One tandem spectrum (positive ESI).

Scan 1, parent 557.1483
#1 153.0174; 75 C7H5O4+
#2 243.0712; 14 C7H15O9+
#3 273.0746; 75 C15H13O5+
#4 274.0769; 13
#5 389.1046; 30 C14H22NaO11+
#6 471.1511; 19 C21H27O12+ (CH3NaO3 lost)
#7 472.1469; 10
#8 513.1574; 76 C21H30NaO13+ (CO2 lost)
#9 514.1625; 19
#10 557.1478; 100 precursor
Ion formula probably C22H30NaO15+. A better scan would help confirm this. Elutes at 3.1 min.

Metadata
Source given for the study: food metagenome
MS platform: maXis
Preparation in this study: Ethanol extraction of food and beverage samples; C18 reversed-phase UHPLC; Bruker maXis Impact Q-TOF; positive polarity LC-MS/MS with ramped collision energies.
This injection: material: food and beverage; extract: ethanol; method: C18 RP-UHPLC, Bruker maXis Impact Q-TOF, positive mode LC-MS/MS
Study: Global Foodomics dataset 3500
